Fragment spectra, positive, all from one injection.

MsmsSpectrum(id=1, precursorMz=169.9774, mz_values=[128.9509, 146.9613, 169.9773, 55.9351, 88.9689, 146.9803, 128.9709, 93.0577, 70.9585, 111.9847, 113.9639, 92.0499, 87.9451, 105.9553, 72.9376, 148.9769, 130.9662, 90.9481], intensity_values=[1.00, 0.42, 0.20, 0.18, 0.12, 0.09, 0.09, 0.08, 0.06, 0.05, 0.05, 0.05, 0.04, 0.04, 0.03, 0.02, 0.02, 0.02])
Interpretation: Likely inorganic or metal-containing ion. Confidence 0.80. Observed at 344 s.

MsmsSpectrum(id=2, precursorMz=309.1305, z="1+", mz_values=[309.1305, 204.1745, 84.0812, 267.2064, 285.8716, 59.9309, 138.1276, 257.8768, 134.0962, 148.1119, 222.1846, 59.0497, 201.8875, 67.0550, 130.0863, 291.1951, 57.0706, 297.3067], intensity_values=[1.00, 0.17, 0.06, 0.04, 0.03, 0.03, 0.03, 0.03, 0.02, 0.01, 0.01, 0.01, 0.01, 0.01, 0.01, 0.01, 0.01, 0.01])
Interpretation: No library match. Formula: undetermined. Fragments with one fitting formula: 148.1119 C10H14N+, 138.1276 C9H16N+, 134.0962 C9H12N+, 84.0812 C5H10N+. Observed at 343 s.

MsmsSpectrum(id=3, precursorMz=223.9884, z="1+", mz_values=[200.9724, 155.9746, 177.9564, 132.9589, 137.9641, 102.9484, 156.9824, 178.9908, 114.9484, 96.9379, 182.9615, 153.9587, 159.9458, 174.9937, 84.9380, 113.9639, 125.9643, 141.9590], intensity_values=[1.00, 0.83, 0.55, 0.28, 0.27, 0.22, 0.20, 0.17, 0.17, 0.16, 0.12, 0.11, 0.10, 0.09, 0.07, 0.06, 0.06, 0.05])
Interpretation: Likely inorganic or metal-containing ion. Confidence 0.80. Observed at 342 s.

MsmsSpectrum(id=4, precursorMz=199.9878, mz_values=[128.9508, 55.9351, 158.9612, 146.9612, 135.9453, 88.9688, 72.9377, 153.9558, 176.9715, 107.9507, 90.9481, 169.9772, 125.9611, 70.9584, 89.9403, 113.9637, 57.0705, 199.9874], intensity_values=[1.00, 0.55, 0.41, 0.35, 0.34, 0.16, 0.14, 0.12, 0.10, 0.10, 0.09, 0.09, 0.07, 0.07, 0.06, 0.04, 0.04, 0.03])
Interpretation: Likely inorganic or metal-containing ion. Confidence 0.80. Observed at 344 s.

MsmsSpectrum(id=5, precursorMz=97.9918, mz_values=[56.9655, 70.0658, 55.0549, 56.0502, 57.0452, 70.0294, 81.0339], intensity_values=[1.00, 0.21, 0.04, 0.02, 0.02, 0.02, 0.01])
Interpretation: Likely inorganic or metal-containing ion. Confidence 0.80. Observed at 344 s.

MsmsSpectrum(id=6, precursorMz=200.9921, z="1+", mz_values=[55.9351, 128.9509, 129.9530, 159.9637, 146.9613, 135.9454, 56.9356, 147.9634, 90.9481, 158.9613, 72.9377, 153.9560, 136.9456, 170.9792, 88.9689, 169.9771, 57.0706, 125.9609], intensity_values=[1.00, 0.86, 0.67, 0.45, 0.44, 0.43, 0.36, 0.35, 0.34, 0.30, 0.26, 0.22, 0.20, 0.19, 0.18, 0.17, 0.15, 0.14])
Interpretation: Likely inorganic or metal-containing ion. Confidence 0.80. Observed at 345 s.

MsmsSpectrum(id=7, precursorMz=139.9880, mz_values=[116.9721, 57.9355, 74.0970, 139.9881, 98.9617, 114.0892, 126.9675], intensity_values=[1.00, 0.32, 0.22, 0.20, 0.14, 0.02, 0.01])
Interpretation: Likely inorganic or metal-containing ion. A better scan would help confirm this. Confidence 0.78. Observed at 344 s.

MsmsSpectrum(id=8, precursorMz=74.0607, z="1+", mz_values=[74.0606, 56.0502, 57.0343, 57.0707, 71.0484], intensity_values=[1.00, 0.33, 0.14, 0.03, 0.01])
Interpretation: Tentative composition C3H8NO+. Confidence 0.89. Observed at 344 s.
Possible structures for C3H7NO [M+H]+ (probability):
  2-aminoprop-2-en-1-ol, C=C(N)CO (15%)
  N-Methylacetamide, CNC(C)=O (11%)
  Propanamide, CCC(N)=O (9%)
  3-aminoprop-2-en-1-ol, NC=CCO (8%)
  Aminoacetone, CC(=O)CN (7%)
  not listed (50%)
Peak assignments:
  74.0606 = C3H8NO+ precursor
  57.0343 = C3H5O+ loss of NH3
  56.0502 = C3H6N+ loss of H2O

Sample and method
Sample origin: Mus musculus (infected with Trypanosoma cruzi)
Acquired on: Q Exactive
Extract: methanol (100%)
Material: blood plasma
Treatment: benznidazole
Health: acute Chagas disease
Method: polar C18, positive mode, Q Exactive
Latitude and longitude as deposited: 35.19 N, 97.44 W
Data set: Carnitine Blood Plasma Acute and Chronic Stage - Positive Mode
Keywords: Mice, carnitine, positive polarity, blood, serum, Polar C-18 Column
